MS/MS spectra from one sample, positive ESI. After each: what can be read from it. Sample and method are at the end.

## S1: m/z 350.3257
**Big peaks (>25%)** 57.0705 [C4H9+], 73.0286 [C3H5O2+], 89.0596, 151.0963 [C6H15O4+]
**Mid-size peaks (5-25%)** 71.0861 [C5H11+], 80.9483, 85.1014 [C6H13+], 90.9769, 133.0862
**Small peaks (<5%)** 201.1146
Which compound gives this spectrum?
[M+NH4]+ of C19H40O4; a weak lead is 2-[2-(2-tridecoxyethoxy)ethoxy]ethanol, CCCCCCCCCCCCCOCCOCCOCCO or something close to it. Confidence 0.64. Eluted at 445 s.
Structure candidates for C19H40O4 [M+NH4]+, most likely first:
2-[2-(2-tridecoxyethoxy)ethoxy]ethanol, CCCCCCCCCCCCCOCCOCCOCCO: 0.64
2-[2-[2-(11-methyldodecoxy)ethoxy]ethoxy]ethanol, CC(C)CCCCCCCCCCOCCOCCOCCO: 0.03
something else: 0.33

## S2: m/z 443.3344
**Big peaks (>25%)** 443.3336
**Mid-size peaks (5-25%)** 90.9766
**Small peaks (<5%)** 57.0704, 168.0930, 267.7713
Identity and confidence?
Ion formula C23H48NaO6+; adduct and structure open. This ion alone may not settle the call. Eluted at 445 s.

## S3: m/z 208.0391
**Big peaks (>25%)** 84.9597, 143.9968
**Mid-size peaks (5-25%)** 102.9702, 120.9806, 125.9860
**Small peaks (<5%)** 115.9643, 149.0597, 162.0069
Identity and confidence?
Probably not a sample metabolite as such: calcium adduct ion, CaC7H10N3O2+. Confidence 0.80. Eluted at 446 s.

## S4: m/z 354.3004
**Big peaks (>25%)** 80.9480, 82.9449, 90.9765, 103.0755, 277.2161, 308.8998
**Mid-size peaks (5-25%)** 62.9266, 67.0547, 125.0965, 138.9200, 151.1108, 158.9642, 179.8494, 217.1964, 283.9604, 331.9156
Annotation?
Best ion formula, uncertain: C21H40NO3+. This scan alone may not settle the call. Much of the strong signal is not assigned to this ion. Eluted at 447 s.

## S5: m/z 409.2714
**Big peaks (>25%)** 112.9999 [CH6O4P+], 169.0262 [C4H10O5P+]
**Mid-size peaks (5-25%)** 57.0339 [C3H5O+], 57.0702 [C4H9+], 69.0699 [C5H9+], 71.0856 [C5H11+], 83.0856 [C6H11+], 85.1013 [C6H13+], 90.9765, 97.1010 [C7H13+]
**Small peaks (<5%)** 63.9261, 72.1062, 80.9479, 95.0857 [C7H11+], 109.1014 [C8H13+], 261.1235
Annotation?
C20H42O6P+; most likely C20H41O6P as [M+H]+. No structure assigned. Confidence 0.89. Eluted at 449 s.
Structure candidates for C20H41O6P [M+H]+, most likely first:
CCCCCCCCCCCCCCCC1OCC(COP(=O)(O)OC)O1 (in silico): 0.19
something else: 0.81

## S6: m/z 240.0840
**Big peaks (>25%)** 87.0441 [C4H7O2+], 158.0812 [C7H12NO3+ (C2H3NaO2 lost)], 172.0967 [C8H14NO3+ (CHNaO2 lost)]
**Mid-size peaks (5-25%)** 240.0836 [C9H15NNaO5+ (precursor)]
**Small peaks (<5%)** 73.0287, 86.0599, 90.9766, 180.0635
Which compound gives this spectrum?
Best ion formula, uncertain: C9H15NNaO5+. This ion alone may not settle the call. Confidence 0.88. Eluted at 449 s.

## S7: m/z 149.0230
**Big peaks (>25%)** 80.9478, 105.0335 [C7H5O+ (CO2 lost)], 123.9644, 124.9678, 149.0235 [C8H5O3+ (precursor)]
**Mid-size peaks (5-25%)** 56.0500, 64.9276, 67.9352, 70.0946, 86.0261, 107.9664, 109.0628, 111.9694, 121.0285 [C7H5O2+ (CO lost)], 129.0639, 140.9520
Which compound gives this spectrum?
Best ion formula, uncertain: C8H5O3+. Confidence 0.64. Eluted at 451 s.

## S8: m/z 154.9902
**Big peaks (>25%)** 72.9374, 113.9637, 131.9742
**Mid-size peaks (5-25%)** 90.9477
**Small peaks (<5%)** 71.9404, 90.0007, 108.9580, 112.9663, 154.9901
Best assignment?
Likely inorganic or metal-containing ion. Confidence 0.80. Eluted at 455 s.

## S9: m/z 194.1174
**Big peaks (>25%)** 135.0440 [C8H7O2+ (C3H9N lost)], 194.1175 [C11H16NO2+ (precursor)]
**Mid-size peaks (5-25%)** 58.0656 [C3H8N+]
**Small peaks (<5%)** 107.0490 [C7H7O+ (C4H9NO lost)], 111.9683, 116.9679, 136.0475
Best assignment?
[M]+ of C11H16NO2; best candidate, uncertain: (4-carboxyphenyl)methyl-trimethylazanium, C[N+](C)(C)Cc1ccc(C(=O)O)cc1. Confidence 0.58. Eluted at 455 s.
Structure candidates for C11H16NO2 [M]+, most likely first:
(4-carboxyphenyl)methyl-trimethylazanium, C[N+](C)(C)Cc1ccc(C(=O)O)cc1: 0.58
(3-carboxyphenyl)methyl-trimethylazanium, C[N+](C)(C)Cc1cccc(C(=O)O)c1: 0.06
something else: 0.36

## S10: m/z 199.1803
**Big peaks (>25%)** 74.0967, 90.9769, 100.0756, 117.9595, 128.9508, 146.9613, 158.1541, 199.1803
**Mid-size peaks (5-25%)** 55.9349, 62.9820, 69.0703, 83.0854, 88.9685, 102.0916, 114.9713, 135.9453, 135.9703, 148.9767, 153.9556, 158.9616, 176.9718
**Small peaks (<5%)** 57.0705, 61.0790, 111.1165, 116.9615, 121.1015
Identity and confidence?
Best ion formula, uncertain: C11H23N2O+. Much of the strong signal is not assigned to this ion. Eluted at 456 s.

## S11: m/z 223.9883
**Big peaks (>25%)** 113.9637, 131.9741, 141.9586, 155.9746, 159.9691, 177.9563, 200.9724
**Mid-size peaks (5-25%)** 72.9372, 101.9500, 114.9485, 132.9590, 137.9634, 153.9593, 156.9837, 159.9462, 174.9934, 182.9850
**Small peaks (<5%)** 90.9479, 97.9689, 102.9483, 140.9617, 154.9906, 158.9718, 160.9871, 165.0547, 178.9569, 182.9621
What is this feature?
Likely inorganic or metal-containing ion. Confidence 0.80. Eluted at 458 s.

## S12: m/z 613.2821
**Big peaks (>25%)** 126.0221 [C2H8NO3S+], 337.2522, 462.2674 [C22H40NO9+]
**Mid-size peaks (5-25%)** 75.0712, 118.1465, 208.0635 [C7H14NO4S+], 227.1443, 319.2402 [C16H35N2O2S+], 349.0547, 359.2855, 435.0929, 463.2724, 480.2798, 498.2901 [C23H48NO6S2+], 513.7556, 592.7556
What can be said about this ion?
[M+NH4]+ of C26H45NO10S2; a weak lead is 3-Sulfocholyltaurine, CC(CCC(=O)NCCS(=O)(=O)O)C1CCC2C3C(O)CC4CC(OS(=O)(=O)O)CCC4(C)C3CC(O)C12C or something close to it. Confidence 0.52. Eluted at 458 s.
Structure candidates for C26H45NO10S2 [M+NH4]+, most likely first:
3-Sulfocholyltaurine, CC(CCC(=O)NCCS(=O)(=O)O)C1CCC2C3C(O)CC4CC(OS(=O)(=O)O)CCC4(C)C3CC(O)C12C: 0.28
CC(CCC(=O)NCCS(=O)(=O)O)C1CCC2C3C(OS(=O)(=O)O)CC4CC(O)CCC4(C)C3CC(O)C12C: 0.14
CC(CCC(=O)NCCS(=O)(=O)O)C1CCC2C3C(O)CC4CC(O)CCC4(C)C3CC(OS(=O)(=O)O)C12C (in silico): 0.03
something else: 0.55

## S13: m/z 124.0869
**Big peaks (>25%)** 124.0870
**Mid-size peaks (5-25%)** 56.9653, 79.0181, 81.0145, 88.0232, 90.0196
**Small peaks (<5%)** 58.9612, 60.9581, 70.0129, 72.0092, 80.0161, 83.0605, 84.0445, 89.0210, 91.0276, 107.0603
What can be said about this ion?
Best ion formula, uncertain: C6H10N3+. Eluted at 458 s.

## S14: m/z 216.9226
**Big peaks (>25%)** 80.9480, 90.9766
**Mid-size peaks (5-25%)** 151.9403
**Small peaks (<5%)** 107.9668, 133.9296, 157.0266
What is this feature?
Probably not a sample metabolite as such: salt cluster ion, C2H2O4ClNa4+. Confidence 0.97. Eluted at 459 s.

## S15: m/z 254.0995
**Big peaks (>25%)** 87.0441 [C4H7O2+], 172.0968 [C8H14NO3+ (C2H3NaO2 lost)]
**Mid-size peaks (5-25%)** 101.0597 [C5H9O2+], 173.1009, 186.1128 [C9H16NO3+ (CHNaO2 lost)], 194.0791 [C8H13NNaO3+ (C2H4O2 lost)], 254.0998 [C10H17NNaO5+ (precursor)]
**Small peaks (<5%)** 86.0601
What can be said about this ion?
[M+Na]+ of C10H17NO5; best candidate, uncertain: 2-[acetyl(2-acetyloxyethyl)amino]ethyl acetate, CC(=O)OCCN(CCOC(C)=O)C(C)=O. Likely class: Carboxylic acids and derivatives. Confidence 0.65. Eluted at 460 s.
Structure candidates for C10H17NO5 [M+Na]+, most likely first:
2-[acetyl(2-acetyloxyethyl)amino]ethyl acetate, CC(=O)OCCN(CCOC(C)=O)C(C)=O: 0.65
something else: 0.35

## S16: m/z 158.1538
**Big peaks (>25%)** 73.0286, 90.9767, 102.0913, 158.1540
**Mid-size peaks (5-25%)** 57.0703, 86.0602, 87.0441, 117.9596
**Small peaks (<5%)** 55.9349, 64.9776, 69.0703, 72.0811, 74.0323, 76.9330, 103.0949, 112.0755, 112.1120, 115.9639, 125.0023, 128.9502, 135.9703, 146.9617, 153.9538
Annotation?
Best ion formula, uncertain: C9H20NO+. Eluted at 460 s.

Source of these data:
Organism or sample type: Mus musculus
Mass spectrometer: Q Exactive
Preparation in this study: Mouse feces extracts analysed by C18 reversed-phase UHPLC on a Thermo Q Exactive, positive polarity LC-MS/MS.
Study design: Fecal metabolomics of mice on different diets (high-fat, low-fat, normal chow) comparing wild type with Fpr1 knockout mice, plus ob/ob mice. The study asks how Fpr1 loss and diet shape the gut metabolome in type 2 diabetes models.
Sample metadata: material: feces; medium: high-fat diet
Title: SEED - Fpr1
Tags: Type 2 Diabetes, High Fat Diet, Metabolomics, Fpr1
